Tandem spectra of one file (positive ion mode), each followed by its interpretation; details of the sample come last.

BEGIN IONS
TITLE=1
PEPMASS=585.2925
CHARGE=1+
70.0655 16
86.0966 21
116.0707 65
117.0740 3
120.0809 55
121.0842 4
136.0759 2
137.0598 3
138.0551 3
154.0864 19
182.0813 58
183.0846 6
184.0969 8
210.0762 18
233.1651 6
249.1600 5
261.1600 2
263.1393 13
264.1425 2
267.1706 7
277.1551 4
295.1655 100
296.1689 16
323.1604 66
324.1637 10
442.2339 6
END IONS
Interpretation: Likely formula C30H40N4O8 ([M+H]+, ion C30H41N4O8+). Estimated probability 0.77. RT 3.5 min.
Peaks: 442.2339: C24H32N3O5+; 323.1604: C16H23N2O5+; 295.1655: C15H23N2O4+; 267.1706: C14H23N2O3+; 263.1393: C14H19N2O3+; 249.1600: C14H21N2O2+; 233.1651: C14H21N2O+; 210.0762: C10H12NO4+; 184.0969: C9H14NO3+; 182.0813: C9H12NO3+; 154.0864: C8H12NO2+; 120.0809: C8H10N+; 116.0707: C5H10NO2+; 86.0966: C5H12N+; 70.0655: C4H8N+

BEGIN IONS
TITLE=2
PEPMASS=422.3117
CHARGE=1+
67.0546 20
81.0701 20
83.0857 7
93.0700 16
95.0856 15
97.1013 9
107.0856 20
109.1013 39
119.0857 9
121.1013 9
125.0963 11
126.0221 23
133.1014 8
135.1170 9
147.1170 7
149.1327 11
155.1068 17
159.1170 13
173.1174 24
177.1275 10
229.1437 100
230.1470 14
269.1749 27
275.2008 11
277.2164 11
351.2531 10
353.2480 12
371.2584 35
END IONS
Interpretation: Probably MG 18:1;O3, C21H40O7, as [M+NH4]+. Estimated probability 0.71. RT 3.5 min.
Peaks: 351.2531: C21H35O4+; 277.2164: C18H29O2+; 275.2008: C18H27O2+; 229.1437: C12H21O4+; 177.1275: C12H17O+; 173.1174: C9H17O3+; 159.1170: C12H15+; 155.1068: C9H15O2+; 149.1327: C11H17+; 147.1170: C11H15+; 125.0963: C8H13O+; 119.0857: C9H11+; 109.1013: C8H13+; 107.0856: C8H11+; 97.1013: C7H13+; 95.0856: C7H11+; 93.0700: C7H9+; 83.0857: C6H11+; 81.0701: C6H9+; 67.0546: C5H7+

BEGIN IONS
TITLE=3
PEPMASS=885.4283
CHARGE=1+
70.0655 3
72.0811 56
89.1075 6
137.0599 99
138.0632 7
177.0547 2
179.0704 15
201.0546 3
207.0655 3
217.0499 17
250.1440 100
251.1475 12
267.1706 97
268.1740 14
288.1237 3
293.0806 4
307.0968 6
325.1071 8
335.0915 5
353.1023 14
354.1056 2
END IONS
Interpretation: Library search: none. No confident formula. By mass alone: 137.0599 C8H9O2+, 89.1075 C4H13N2+, 72.0811 C4H10N+. RT 3.5 min.

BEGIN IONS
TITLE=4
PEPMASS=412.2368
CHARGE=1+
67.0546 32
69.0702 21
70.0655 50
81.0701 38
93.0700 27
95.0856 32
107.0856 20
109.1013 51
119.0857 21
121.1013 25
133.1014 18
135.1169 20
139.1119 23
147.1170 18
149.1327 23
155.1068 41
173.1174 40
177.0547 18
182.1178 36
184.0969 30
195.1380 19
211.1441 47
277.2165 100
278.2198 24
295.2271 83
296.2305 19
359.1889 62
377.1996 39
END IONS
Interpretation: Composition C18H38NO7S+; not identified further. Estimated probability 0.92. RT 3.6 min.
Peaks: 377.1996: C18H33O6S+; 359.1889: C18H31O5S+; 195.1380: C12H19O2+; 184.0969: C9H14NO3+; 182.1178: C10H16NO2+; 177.0547: C10H9O3+; 173.1174: C9H17O3+; 155.1068: C9H15O2+; 149.1327: C11H17+; 147.1170: C11H15+; 139.1119: C9H15O+; 119.0857: C9H11+; 109.1013: C8H13+; 107.0856: C8H11+; 95.0856: C7H11+; 93.0700: C7H9+; 81.0701: C6H9+; 69.0702: C5H9+; 67.0546: C5H7+

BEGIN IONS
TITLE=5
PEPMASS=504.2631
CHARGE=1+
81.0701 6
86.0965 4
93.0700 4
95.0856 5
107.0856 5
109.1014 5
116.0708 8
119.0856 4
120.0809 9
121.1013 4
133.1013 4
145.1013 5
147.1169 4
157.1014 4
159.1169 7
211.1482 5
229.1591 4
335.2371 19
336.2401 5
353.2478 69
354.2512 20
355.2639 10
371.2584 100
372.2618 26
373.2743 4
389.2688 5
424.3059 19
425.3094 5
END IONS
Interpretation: Likely formula C24H38O8S ([M+NH4]+, ion C24H42NO8S+). RT 3.6 min.

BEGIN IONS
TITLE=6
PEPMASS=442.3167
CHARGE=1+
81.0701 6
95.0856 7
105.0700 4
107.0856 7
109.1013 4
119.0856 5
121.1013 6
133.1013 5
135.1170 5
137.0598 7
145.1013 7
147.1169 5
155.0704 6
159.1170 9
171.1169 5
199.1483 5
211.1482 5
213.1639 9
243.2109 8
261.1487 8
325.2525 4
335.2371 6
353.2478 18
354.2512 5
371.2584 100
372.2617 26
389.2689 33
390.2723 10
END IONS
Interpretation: Tentatively alpha-Phocaecholic acid, CC(CC(O)C(=O)O)C1CCC2C3C(O)CC4CC(O)CCC4(C)C3CC(O)C12C or a related isomer (C24H40O6, [M+NH4]+). Estimated probability 0.51. RT 3.6 min.
Ranked candidates for C24H40O6 [M+NH4]+: alpha-Phocaecholic acid, CC(CC(O)C(=O)O)C1CCC2C3C(O)CC4CC(O)CCC4(C)C3CC(O)C12C 0.30; CC(CC(O)C(=O)O)C1CC(O)C2C3C(O)CC4CC(O)CCC4(C)C3CCC12C 0.11; 1b,3a,7b-Trihydroxy-5b-cholanoic acid, CC12CCC3C(C(O)CC4CC(O)CC(O)C43C)C1CCC2C(O)CCCC(=O)O 0.08; CC(CCC(=O)O)C1CCC2C3C(O)CC4CC(O)CCC4(CO)C3CC(O)C12C 0.04; CC(CCC(=O)O)C1(O)CCC2C3C(O)CC4CC(O)CCC4(C)C3CC(O)C21C 0.03; something else 0.44
Peaks: 389.2689: C24H37O4+; 371.2584: C24H35O3+; 353.2478: C24H33O2+; 325.2525: C23H33O+; 243.2109: C18H27+; 213.1639: C16H21+; 211.1482: C16H19+; 199.1483: C15H19+; 171.1169: C13H15+; 159.1170: C12H15+; 155.0704: C8H11O3+; 147.1169: C11H15+; 145.1013: C11H13+; 137.0598: C8H9O2+; 119.0856: C9H11+; 109.1013: C8H13+; 107.0856: C8H11+; 105.0700: C8H9+; 95.0856: C7H11+; 81.0701: C6H9+

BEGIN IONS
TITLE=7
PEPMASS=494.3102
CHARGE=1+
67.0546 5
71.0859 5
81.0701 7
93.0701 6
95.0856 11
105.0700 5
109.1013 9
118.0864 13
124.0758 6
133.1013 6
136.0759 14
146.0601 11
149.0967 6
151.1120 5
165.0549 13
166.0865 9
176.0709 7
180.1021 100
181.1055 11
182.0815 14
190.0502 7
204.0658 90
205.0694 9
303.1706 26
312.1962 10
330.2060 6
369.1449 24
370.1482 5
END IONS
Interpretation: Ion formula probably C27H44NO7+. This scan alone may not settle the call. Estimated probability 0.62. RT 3.6 min.
Peaks: 330.2060: C20H28NO3+; 204.0658: C11H10NO3+; 190.0502: C10H8NO3+; 182.0815: C9H12NO3+; 180.1021: C10H14NO2+; 176.0709: C10H10NO2+; 166.0865: C9H12NO2+; 165.0549: C9H9O3+; 151.1120: C10H15O+; 149.0967: C10H13O+; 146.0601: C9H8NO+; 136.0759: C8H10NO+; 124.0758: C7H10NO+; 118.0864: C5H12NO2+; 109.1013: C8H13+; 105.0700: C8H9+; 95.0856: C7H11+; 93.0701: C7H9+; 81.0701: C6H9+; 71.0859: C5H11+; 67.0546: C5H7+

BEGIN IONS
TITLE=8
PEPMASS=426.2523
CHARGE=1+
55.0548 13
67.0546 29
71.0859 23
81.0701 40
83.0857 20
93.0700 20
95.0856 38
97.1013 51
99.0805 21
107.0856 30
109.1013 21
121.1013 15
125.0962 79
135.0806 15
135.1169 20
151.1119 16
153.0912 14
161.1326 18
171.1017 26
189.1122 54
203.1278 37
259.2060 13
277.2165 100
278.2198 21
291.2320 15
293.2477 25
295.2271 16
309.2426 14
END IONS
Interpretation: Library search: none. Candidate ion formulas, none certain: C19H40NO7S+ (score 0.29, explains 92%). By mass alone: 171.1017 C9H15O3+, 161.1326 C12H17+, 153.0912 C9H13O2+, 151.1119 C10H15O+, 135.0806 C9H11O+, 125.0962 C8H13O+, 109.1013 C8H13+, 107.0856 C8H11+, 99.0805 C6H11O+, 97.1013 C7H13+, 95.0856 C7H11+, 93.0700 C7H9+, 83.0857 C6H11+, 81.0701 C6H9+, 71.0859 C5H11+, 67.0546 C5H7+, 55.0548 C4H7+. RT 3.6 min.

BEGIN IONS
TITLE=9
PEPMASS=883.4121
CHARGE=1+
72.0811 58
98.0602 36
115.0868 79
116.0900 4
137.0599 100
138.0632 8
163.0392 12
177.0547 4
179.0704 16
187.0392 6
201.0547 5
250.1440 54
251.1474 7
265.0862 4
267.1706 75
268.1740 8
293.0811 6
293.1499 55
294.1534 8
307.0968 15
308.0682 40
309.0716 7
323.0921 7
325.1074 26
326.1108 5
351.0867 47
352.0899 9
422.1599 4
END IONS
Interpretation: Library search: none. No confident formula. By mass alone: 137.0599 C8H9O2+, 115.0868 C5H11N2O+, 98.0602 C5H8NO+, 72.0811 C4H10N+. RT 3.6 min.

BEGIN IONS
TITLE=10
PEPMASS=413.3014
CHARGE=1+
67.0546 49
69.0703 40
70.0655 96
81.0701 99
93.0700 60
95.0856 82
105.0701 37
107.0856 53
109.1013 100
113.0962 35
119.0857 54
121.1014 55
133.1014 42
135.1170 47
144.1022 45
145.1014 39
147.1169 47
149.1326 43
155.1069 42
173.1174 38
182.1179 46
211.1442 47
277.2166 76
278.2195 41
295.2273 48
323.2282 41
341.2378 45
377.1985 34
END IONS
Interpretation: Ion formula probably C22H41N2O5+. This scan alone may not settle the call. Estimated probability 0.76. RT 3.6 min.
Peaks: 295.2273: C18H31O3+; 277.2166: C18H29O2+; 211.1442: C11H19N2O2+; 182.1179: C10H16NO2+; 173.1174: C9H17O3+; 155.1069: C9H15O2+; 149.1326: C11H17+; 147.1169: C11H15+; 145.1014: C11H13+; 144.1022: C7H14NO2+; 119.0857: C9H11+; 113.0962: C7H13O+; 109.1013: C8H13+; 107.0856: C8H11+; 105.0701: C8H9+; 95.0856: C7H11+; 93.0700: C7H9+; 81.0701: C6H9+; 70.0655: C4H8N+; 69.0703: C5H9+; 67.0546: C5H7+

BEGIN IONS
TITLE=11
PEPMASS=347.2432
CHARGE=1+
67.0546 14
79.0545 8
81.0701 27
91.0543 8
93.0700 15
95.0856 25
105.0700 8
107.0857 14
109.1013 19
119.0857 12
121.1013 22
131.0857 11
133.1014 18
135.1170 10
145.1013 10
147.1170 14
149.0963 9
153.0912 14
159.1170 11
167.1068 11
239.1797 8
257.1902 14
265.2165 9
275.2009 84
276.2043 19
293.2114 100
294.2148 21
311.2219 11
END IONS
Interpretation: Likely formula C18H34O6 ([M+H]+, ion C18H35O6+). Estimated probability 1.00. RT 3.6 min.
Ranked candidates for C18H34O6 [M+H]+: Phloionic acid, O=C(O)CCCCCCCC(O)C(O)CCCCCCCC(=O)O 0.30; something else 0.70
Peaks: 311.2219: C18H31O4+; 293.2114: C18H29O3+; 275.2009: C18H27O2+; 265.2165: C17H29O2+; 257.1902: C18H25O+; 167.1068: C10H15O2+; 159.1170: C12H15+; 153.0912: C9H13O2+; 149.0963: C10H13O+; 147.1170: C11H15+; 145.1013: C11H13+; 131.0857: C10H11+; 119.0857: C9H11+; 109.1013: C8H13+; 107.0857: C8H11+; 105.0700: C8H9+; 95.0856: C7H11+; 93.0700: C7H9+; 91.0543: C7H7+; 81.0701: C6H9+; 79.0545: C6H7+; 67.0546: C5H7+

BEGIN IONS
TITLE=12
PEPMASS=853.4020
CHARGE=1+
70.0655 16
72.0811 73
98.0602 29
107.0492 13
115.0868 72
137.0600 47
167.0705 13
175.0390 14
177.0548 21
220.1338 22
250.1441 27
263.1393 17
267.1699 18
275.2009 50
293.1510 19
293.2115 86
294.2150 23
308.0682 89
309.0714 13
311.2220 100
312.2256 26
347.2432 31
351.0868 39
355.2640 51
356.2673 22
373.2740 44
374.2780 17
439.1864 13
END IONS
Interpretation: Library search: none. No confident formula. By mass alone: 167.0705 C9H11O3+, 137.0600 C8H9O2+, 115.0868 C5H11N2O+, 107.0492 C7H7O+, 98.0602 C5H8NO+, 72.0811 C4H10N+, 70.0655 C4H8N+. Commonly read as 70.0655 (proline immonium), though other structures fit. RT 3.6 min.

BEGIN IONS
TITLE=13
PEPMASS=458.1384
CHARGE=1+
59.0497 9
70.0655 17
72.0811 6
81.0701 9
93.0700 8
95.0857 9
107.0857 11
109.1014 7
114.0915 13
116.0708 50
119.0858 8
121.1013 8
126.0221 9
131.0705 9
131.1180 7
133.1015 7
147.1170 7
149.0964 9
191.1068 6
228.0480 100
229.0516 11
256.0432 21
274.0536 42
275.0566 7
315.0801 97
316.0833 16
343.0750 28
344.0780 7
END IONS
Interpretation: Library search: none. Candidate ion formulas, none certain: C22H24N3O6S+ (score 0.85, explains 95%). Top candidate: [M+H]+ of C22H23N3O6S. If C22H24N3O6S+: peaks explained: 343.0750 C17H15N2O4S+, 315.0801 C16H15N2O3S+, 274.0536 C14H12NO3S+, 256.0432 C14H10NO2S+, 228.0480 C13H10NOS+, 191.1068 C12H15O2+, 149.0964 C10H13O+, 147.1170 C11H15+, 131.1180 C6H15N2O+, 131.0705 C6H11O3+, 126.0221 C2H8NO3S+, 119.0858 C9H11+, 116.0708 C5H10NO2+, 114.0915 C6H12NO+, 109.1014 C8H13+, 107.0857 C8H11+, 95.0857 C7H11+, 93.0700 C7H9+, 81.0701 C6H9+, 72.0811 C4H10N+, 70.0655 C4H8N+, 59.0497 C3H7O+. RT 3.6 min.

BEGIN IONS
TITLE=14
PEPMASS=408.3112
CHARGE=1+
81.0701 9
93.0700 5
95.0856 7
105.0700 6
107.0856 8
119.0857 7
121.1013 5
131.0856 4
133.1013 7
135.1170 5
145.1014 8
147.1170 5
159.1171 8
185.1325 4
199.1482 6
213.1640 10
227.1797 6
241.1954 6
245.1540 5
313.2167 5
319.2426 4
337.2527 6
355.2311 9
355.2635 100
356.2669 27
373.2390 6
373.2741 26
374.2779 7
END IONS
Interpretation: Tentatively 7alpha-hydroxy-3-oxo-5beta-cholan-24-oate, CC(CCC(=O)O)C1CCC2C3C(O)CC4CC(=O)CCC4(C)C3CCC12C or a related isomer (C24H38O4, [M+NH4]+). Estimated probability 0.68. RT 3.6 min.
Ranked candidates for C24H38O4 [M+NH4]+: Apocholic acid, CC(CCC(=O)O)C1CCC2=C3CCC4CC(O)CCC4(C)C3CC(O)C21C 0.30; 7alpha-hydroxy-3-oxo-5beta-cholan-24-oate, CC(CCC(=O)O)C1CCC2C3C(O)CC4CC(=O)CCC4(C)C3CCC12C 0.12; something else 0.58
Peaks: 373.2741: C24H37O3+; 355.2635: C24H35O2+; 337.2527: C24H33O+; 319.2426: C24H31+; 313.2167: C21H29O2+; 213.1640: C16H21+; 199.1482: C15H19+; 185.1325: C14H17+; 159.1171: C12H15+; 147.1170: C11H15+; 145.1014: C11H13+; 131.0856: C10H11+; 119.0857: C9H11+; 107.0856: C8H11+; 105.0700: C8H9+; 95.0856: C7H11+; 93.0700: C7H9+; 81.0701: C6H9+

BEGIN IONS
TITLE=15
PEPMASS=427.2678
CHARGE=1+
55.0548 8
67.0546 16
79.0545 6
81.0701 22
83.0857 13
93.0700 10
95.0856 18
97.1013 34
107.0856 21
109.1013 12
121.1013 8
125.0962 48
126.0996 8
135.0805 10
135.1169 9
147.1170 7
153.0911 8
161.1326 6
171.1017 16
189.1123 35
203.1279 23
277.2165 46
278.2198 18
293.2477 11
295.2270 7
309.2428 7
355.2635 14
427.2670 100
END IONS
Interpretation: Probably MG 18:1;O3, C21H40O7, as [M+Na]+. Another ion of the same compound would help confirm this. Estimated probability 0.71. RT 3.6 min.
Peaks: 427.2670: C21H40NaO7+ (precursor); 309.2428: C19H33O3+; 295.2270: C18H31O3+; 293.2477: C19H33O2+; 277.2165: C18H29O2+; 203.1279: C10H19O4+; 189.1123: C9H17O4+; 171.1017: C9H15O3+; 161.1326: C12H17+; 153.0911: C9H13O2+; 147.1170: C11H15+; 135.0805: C9H11O+; 125.0962: C8H13O+; 109.1013: C8H13+; 107.0856: C8H11+; 97.1013: C7H13+; 95.0856: C7H11+; 93.0700: C7H9+; 83.0857: C6H11+; 81.0701: C6H9+; 79.0545: C6H7+; 67.0546: C5H7+; 55.0548: C4H7+

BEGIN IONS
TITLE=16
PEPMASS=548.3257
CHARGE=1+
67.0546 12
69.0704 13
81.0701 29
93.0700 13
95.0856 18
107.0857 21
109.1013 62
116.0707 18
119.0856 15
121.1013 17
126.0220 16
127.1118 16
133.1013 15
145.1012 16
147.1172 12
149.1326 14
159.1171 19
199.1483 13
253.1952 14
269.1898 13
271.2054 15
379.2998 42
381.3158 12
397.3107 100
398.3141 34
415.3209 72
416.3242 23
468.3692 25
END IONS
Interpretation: Composition C27H50NO8S+; not identified further. Likely class: Steroids and steroid derivatives. Estimated probability 0.94. RT 3.6 min.
Peaks: 468.3692: C27H50NO5+; 271.2054: C19H27O+; 269.1898: C19H25O+; 253.1952: C19H25+; 199.1483: C15H19+; 159.1171: C12H15+; 149.1326: C11H17+; 147.1172: C11H15+; 145.1012: C11H13+; 127.1118: C8H15O+; 119.0856: C9H11+; 109.1013: C8H13+; 107.0857: C8H11+; 95.0856: C7H11+; 93.0700: C7H9+; 81.0701: C6H9+; 69.0704: C5H9+; 67.0546: C5H7+

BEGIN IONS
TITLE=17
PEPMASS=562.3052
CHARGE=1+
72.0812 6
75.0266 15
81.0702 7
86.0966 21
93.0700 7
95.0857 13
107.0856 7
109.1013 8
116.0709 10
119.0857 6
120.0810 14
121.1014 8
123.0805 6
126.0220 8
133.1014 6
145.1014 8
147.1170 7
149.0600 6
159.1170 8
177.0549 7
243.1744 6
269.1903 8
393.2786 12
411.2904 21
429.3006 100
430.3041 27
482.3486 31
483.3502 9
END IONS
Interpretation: Ion formula probably C27H48NO9S+. RT 3.6 min.

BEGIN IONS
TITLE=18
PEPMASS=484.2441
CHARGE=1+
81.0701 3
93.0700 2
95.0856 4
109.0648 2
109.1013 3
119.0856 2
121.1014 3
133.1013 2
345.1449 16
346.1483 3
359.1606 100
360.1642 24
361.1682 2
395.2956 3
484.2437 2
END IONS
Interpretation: Ion formula probably C26H34N3O6+. This scan alone may not settle the call. Estimated probability 0.76. RT 3.7 min.
Peaks: 484.2437: C26H34N3O6+ (precursor); 359.1606: C19H23N2O5+; 345.1449: C18H21N2O5+

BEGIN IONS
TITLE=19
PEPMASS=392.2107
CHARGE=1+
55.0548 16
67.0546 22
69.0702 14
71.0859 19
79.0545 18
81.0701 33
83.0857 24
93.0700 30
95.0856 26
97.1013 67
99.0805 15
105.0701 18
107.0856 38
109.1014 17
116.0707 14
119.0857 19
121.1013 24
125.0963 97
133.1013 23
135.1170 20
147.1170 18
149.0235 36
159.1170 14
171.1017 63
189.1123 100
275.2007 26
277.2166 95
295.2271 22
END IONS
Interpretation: Ion formula probably C18H34NO6S+. This scan alone may not settle the call. Estimated probability 0.72. RT 3.7 min.
Peaks: 295.2271: C18H31O3+; 189.1123: C9H17O4+; 171.1017: C9H15O3+; 159.1170: C12H15+; 149.0235: C8H5O3+; 147.1170: C11H15+; 125.0963: C8H13O+; 119.0857: C9H11+; 109.1014: C8H13+; 107.0856: C8H11+; 105.0701: C8H9+; 99.0805: C6H11O+; 97.1013: C7H13+; 95.0856: C7H11+; 93.0700: C7H9+; 83.0857: C6H11+; 81.0701: C6H9+; 79.0545: C6H7+; 71.0859: C5H11+; 69.0702: C5H9+; 67.0546: C5H7+; 55.0548: C4H7+

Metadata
Organism: Mus musculus
MS platform: Q Exactive
Method: C18 positive mode DDA Q Exactive
Material: feces
Project: Maternal Infant Mouse Antibiotics
Keywords: antibiotics, milk
